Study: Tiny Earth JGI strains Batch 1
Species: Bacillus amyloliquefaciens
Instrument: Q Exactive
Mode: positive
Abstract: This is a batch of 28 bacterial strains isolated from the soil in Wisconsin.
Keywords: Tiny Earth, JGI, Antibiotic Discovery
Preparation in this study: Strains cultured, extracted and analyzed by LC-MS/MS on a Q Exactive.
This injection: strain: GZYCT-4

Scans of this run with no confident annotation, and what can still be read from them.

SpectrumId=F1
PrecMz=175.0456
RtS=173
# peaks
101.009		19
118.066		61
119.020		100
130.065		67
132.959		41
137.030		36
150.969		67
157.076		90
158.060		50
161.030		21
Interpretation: Likely inorganic or metal-containing ion. A better scan would help confirm this.

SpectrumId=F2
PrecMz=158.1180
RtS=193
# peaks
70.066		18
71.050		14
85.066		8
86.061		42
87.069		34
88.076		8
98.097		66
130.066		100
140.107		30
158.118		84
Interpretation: Likely formula C8H15NO2 ([M+H]+, ion C8H16NO2+).
Annotated peaks: m/z 70.066 C4H8N+ (C4H8O2 lost); m/z 71.050 C4H7O+ (C4H9NO lost); m/z 85.066 C5H9O+ (C3H7NO lost); m/z 86.061 C4H8NO+ (C4H8O lost); m/z 88.076 C4H10NO+ (C4H6O lost); m/z 98.097 C6H12N+ (C2H4O2 lost); m/z 140.107 C8H14NO+ (H2O lost); m/z 158.118 precursor

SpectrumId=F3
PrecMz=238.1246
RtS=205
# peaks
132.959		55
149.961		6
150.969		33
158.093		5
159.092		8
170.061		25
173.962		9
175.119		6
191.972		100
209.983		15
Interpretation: Unassigned.

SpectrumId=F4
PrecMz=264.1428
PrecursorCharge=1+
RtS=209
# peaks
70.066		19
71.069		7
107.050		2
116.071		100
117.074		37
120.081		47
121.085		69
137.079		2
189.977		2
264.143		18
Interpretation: Small ions: 120.081 C8H10N+, 116.071 C5H10NO2+. Often a marker: 120.081 (phenylalanine immonium); isomers are possible.

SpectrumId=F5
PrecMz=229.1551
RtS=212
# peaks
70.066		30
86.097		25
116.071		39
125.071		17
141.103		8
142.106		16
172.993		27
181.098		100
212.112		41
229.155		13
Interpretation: Best ion formula, uncertain: C11H21N2O3+. Class: Carboxylic acids and derivatives. May be an in-source fragment.
Annotated peaks: m/z 70.066 C4H8N+; m/z 86.097 C5H12N+; m/z 116.071 C5H10NO2+; m/z 125.071 C6H9N2O+; m/z 141.103 C7H13N2O+ (C4H8O2 lost); m/z 181.098 C9H13N2O2+ (C2H8O lost); m/z 229.155 precursor

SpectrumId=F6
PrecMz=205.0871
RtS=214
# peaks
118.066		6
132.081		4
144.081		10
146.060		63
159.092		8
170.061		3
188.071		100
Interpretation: Small ions: 144.081 C10H10N+.

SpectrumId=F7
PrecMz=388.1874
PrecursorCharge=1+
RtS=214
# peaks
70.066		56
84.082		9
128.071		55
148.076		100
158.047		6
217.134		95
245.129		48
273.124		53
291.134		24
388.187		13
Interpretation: Best ion formula, uncertain: C20H26N3O5+. Class: Carboxylic acids and derivatives.
Annotated peaks: m/z 70.066 C4H8N+; m/z 84.082 C5H10N+; m/z 128.071 C6H10NO2+; m/z 148.076 C9H10NO+; m/z 217.134 C13H17N2O+; m/z 245.129 C14H17N2O2+; m/z 273.124 C15H17N2O3+; m/z 388.187 precursor

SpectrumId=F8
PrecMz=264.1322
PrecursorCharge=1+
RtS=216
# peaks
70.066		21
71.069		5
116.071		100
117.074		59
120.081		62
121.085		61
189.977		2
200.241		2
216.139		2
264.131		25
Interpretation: Likely formula C11H19N3O3 ([M+Na]+, ion C11H19N3NaO3+). Another ion of the same compound would help confirm this.
Annotated peaks: m/z 70.066 C4H8N+; m/z 116.071 C5H10NO2+; m/z 120.081 C8H10N+; m/z 264.131 precursor

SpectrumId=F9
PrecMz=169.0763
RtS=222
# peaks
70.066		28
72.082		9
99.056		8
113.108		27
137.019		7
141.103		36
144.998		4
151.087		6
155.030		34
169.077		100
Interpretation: Best ion formula, uncertain: C11H9N2+. The call may need more than this one scan.

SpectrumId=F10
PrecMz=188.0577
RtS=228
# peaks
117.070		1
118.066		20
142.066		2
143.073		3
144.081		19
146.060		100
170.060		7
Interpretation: Small ions: 146.060 C9H8NO+, 118.066 C8H8N+.

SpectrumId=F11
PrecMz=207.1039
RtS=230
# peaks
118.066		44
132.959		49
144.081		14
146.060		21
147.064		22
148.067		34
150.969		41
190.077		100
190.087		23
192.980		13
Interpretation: Mass differences fit NH3 to 190.077. Small ions: 144.081 C10H10N+.

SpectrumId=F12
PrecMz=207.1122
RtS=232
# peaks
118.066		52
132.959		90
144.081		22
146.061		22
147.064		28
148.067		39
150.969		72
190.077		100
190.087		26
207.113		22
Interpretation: Mass differences fit NH3 to 190.087. Small ions: 144.081 C10H10N+, 118.066 C8H8N+.

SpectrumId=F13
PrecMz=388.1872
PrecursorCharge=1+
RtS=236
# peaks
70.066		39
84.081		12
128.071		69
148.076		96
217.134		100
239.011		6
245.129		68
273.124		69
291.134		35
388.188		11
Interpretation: Best ion formula, uncertain: C20H26N3O5+. Class: Carboxylic acids and derivatives.
Annotated peaks: m/z 70.066 C4H8N+; m/z 84.081 C5H10N+; m/z 128.071 C6H10NO2+; m/z 148.076 C9H10NO+; m/z 217.134 C13H17N2O+; m/z 245.129 C14H17N2O2+; m/z 273.124 C15H17N2O3+; m/z 388.188 precursor

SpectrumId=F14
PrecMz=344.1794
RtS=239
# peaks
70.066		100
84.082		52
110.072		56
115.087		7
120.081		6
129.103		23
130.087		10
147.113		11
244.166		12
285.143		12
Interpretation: Small ions: 147.113 C6H15N2O2+, 130.087 C6H12NO2+, 129.103 C6H13N2O+, 120.081 C8H10N+, 115.087 C5H11N2O+, 110.072 C5H8N3+, 84.082 C5H10N+. Often a marker: 110.072 (histidine immonium), 84.082 (lysine or pipecolate immonium); isomers are possible.

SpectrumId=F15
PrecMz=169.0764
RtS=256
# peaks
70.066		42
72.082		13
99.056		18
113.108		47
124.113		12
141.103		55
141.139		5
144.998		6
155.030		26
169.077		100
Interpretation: Best ion formula, uncertain: C11H9N2+. May be an in-source fragment.

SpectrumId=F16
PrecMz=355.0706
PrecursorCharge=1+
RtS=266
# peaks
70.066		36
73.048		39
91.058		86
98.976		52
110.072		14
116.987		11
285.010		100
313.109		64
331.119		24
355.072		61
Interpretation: Likely siloxane background ion. A better scan would help confirm this.

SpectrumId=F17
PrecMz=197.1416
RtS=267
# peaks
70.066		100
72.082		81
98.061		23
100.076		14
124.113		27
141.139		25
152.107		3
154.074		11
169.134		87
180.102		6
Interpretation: Small ions: 169.134 C9H17N2O+, 141.139 C8H17N2+, 124.113 C8H14N+, 100.076 C5H10NO+, 98.061 C5H8NO+.

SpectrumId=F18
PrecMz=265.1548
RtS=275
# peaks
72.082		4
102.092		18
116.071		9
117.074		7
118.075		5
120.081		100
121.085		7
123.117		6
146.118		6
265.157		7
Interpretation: Best ion formula, uncertain: C14H21N2O3+. Class: Carboxylic acids and derivatives.
Ranked candidates for C14H20N2O3 [M+H]+: Phenylalanylvaline, CC(C)C(NC(=O)C(N)Cc1ccccc1)C(=O)O 0.17; other 0.83
Annotated peaks: m/z 72.082 C4H10N+; m/z 102.092 C5H12NO+; m/z 116.071 C5H10NO2+; m/z 120.081 C8H10N+; m/z 123.117 C9H15+; m/z 146.118 C7H16NO2+; m/z 265.157 precursor

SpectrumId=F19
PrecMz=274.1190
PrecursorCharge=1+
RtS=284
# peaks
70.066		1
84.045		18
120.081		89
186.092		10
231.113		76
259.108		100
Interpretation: Likely formula C14H15N3O3 ([M+H]+, ion C14H16N3O3+).
Annotated peaks: m/z 84.045 C4H6NO+; m/z 120.081 C8H10N+; m/z 186.092 C12H12NO+ (C2H4N2O2 lost); m/z 231.113 C13H15N2O2+ (HNCO lost)

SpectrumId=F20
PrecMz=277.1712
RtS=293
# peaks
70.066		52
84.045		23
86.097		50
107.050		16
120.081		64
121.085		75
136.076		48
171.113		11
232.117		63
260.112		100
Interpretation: Small ions: 171.113 C8H15N2O2+, 120.081 C8H10N+, 86.097 C5H12N+, 84.045 C4H6NO+. Often a marker: 120.081 (phenylalanine immonium), 86.097 (leucine or isoleucine immonium), 84.045 (glutamate or glutamine fragment); isomers are possible.

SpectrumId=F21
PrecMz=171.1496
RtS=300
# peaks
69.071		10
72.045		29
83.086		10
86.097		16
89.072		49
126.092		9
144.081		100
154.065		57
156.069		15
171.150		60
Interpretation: Likely formula C9H18N2O ([M+H]+, ion C9H19N2O+).

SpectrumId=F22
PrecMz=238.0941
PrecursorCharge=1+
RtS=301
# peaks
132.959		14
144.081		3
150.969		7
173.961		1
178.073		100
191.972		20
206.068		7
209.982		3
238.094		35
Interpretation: Mass differences fit C2H4O2 to 178.073.

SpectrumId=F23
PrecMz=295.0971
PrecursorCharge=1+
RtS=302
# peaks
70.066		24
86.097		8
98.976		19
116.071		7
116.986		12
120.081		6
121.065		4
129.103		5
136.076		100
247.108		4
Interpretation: Small ions: 136.076 C8H10NO+, 120.081 C8H10N+, 116.071 C5H10NO2+, 86.097 C5H12N+. Often a marker: 136.076 (tyrosine immonium); isomers are possible.

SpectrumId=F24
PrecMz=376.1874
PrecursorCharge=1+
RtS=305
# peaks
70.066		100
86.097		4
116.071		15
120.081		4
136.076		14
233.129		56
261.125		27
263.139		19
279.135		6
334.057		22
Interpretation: Tentatively Pro-Tyr-Pro, O=C(NC(Cc1ccc(O)cc1)C(=O)N1CCCC1C(=O)O)C1CCCN1 or a related isomer (C19H25N3O5, [M+H]+).
Ranked candidates for C19H25N3O5 [M+H]+: Pro-Tyr-Pro, O=C(NC(Cc1ccc(O)cc1)C(=O)N1CCCC1C(=O)O)C1CCCN1 0.37; other 0.63
Annotated peaks: m/z 70.066 C4H8N+; m/z 116.071 C5H10NO2+; m/z 136.076 C8H10NO+; m/z 233.129 C13H17N2O2+; m/z 261.125 C14H17N2O3+; m/z 263.139 C14H19N2O3+; m/z 279.135 C14H19N2O4+ (C5H7NO lost)

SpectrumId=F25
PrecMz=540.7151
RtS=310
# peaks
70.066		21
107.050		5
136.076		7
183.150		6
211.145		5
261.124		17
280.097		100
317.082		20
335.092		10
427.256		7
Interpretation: Small ions: 136.076 C8H10NO+, 107.050 C7H7O+.

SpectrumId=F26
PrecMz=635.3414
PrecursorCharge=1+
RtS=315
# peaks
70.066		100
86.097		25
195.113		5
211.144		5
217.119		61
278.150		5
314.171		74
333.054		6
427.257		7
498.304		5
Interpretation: Likely formula C30H46N6O9 ([M+H]+, ion C30H47N6O9+).
Ranked candidates for C30H46N6O9 [M+H]+: CC(C)CC(NC(=O)C1CCCN1C(=O)C1CCC(=O)N1)C(=O)N1CCCC1C(=O)N1CCCC1C(=O)NC(C(=O)O)C(C)O (in silico) 0.12; other 0.88
Annotated peaks: m/z 70.066 C4H8N+; m/z 86.097 C5H12N+; m/z 195.113 C10H15N2O2+; m/z 211.144 C11H19N2O2+; m/z 217.119 C9H17N2O4+; m/z 427.257 C20H35N4O6+

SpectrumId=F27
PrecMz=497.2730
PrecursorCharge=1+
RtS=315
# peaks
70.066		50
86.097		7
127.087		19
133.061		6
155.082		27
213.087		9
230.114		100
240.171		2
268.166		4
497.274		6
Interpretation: Tentatively CCC(C)C(NC(=O)C1CCCN1C(=O)CN)C(=O)N1CCCC1C(=O)NC(CC(N)=O)C(=O)O or a related isomer (C22H36N6O7, [M+H]+). Class: Polypeptides.
Ranked candidates for C22H36N6O7 [M+H]+: CCC(C)C(NC(=O)C1CCCN1C(=O)CN)C(=O)N1CCCC1C(=O)NC(CC(N)=O)C(=O)O 0.20; CC(C)CC(NC(=O)C1CCCN1C(=O)CN)C(=O)N1CCCC1C(=O)NC(CC(N)=O)C(=O)O (in silico) 0.06; other 0.74
Annotated peaks: m/z 70.066 C4H8N+; m/z 86.097 C5H12N+; m/z 127.087 C6H11N2O+; m/z 133.061 C4H9N2O3+; m/z 155.082 C7H11N2O2+; m/z 213.087 C9H13N2O4+; m/z 230.114 C9H16N3O4+; m/z 497.274 precursor

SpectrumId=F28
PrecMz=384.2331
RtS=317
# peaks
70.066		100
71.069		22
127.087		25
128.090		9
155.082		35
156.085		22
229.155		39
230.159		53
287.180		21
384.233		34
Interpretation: Best ion formula, uncertain: C18H31N4O5+. What was isolated is the M+1 isotope of that ion.

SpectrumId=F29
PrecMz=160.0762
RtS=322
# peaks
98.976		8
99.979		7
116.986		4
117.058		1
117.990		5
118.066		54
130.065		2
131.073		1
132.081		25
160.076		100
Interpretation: [M+H]+ of C10H9NO; best candidate, uncertain: Indole-3-acetaldehyde, O=CCc1c[nH]c2ccccc12. Class: Indoles and derivatives.
Ranked candidates for C10H9NO [M+H]+: Indole-3-acetaldehyde, O=CCc1c[nH]c2ccccc12 0.59; other 0.41
Annotated peaks: m/z 118.066 C8H8N+ (C2H2O lost); m/z 132.081 C9H10N+ (CO lost); m/z 160.076 precursor

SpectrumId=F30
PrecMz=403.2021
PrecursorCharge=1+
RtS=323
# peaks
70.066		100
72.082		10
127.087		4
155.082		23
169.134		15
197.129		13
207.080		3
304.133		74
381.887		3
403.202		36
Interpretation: Likely formula C17H30N4O5S ([M+H]+, ion C17H31N4O5S+). Class: Polypeptides.
Ranked candidates for C17H30N4O5S [M+H]+: CSCCC(NC(=O)CNC(=O)C1CCCN1C(=O)C(N)C(C)C)C(=O)O (in silico) 0.20; other 0.80
Annotated peaks: m/z 70.066 C4H8N+; m/z 72.082 C4H10N+; m/z 155.082 C7H11N2O2+; m/z 169.134 C9H17N2O+; m/z 197.129 C10H17N2O2+; m/z 304.133 C12H22N3O4S+ (C5H9NO lost); m/z 403.202 precursor

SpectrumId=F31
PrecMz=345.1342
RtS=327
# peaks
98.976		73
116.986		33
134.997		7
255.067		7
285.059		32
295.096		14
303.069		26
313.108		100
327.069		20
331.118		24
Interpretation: Best ion formula, uncertain: C19H21O6+. Much of the strong signal is not assigned to this ion.

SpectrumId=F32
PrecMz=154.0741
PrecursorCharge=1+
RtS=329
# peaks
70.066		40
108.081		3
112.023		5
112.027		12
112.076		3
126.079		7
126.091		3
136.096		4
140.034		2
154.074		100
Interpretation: Mass differences fit CO to 126.079, C3H6 to 112.027. Small ions: 112.076 C6H10NO+, 108.081 C7H10N+.

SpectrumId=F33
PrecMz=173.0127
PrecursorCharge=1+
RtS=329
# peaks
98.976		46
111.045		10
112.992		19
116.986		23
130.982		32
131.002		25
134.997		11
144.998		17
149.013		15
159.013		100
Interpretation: Likely calcium adduct ion: CaC5H9O4+.

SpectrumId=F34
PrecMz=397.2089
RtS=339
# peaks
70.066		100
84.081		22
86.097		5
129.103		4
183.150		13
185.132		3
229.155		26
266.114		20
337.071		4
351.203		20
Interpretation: Likely formula C18H28N4O6 ([M+H]+, ion C18H29N4O6+). Class: Polypeptides.
Ranked candidates for C18H28N4O6 [M+H]+: CCC(C)C(NC(=O)C1CCCN1C(=O)CNC(=O)C1CCC(=O)N1)C(=O)O (in silico) 0.11; CC(C)CC(NC(=O)C1CCCN1C(=O)CNC(=O)C1CCC(=O)N1)C(=O)O (in silico) 0.03; other 0.86
Annotated peaks: m/z 70.066 C4H8N+; m/z 84.081 C5H10N+; m/z 86.097 C5H12N+; m/z 183.150 C10H19N2O+; m/z 229.155 C11H21N2O3+; m/z 266.114 C12H16N3O4+
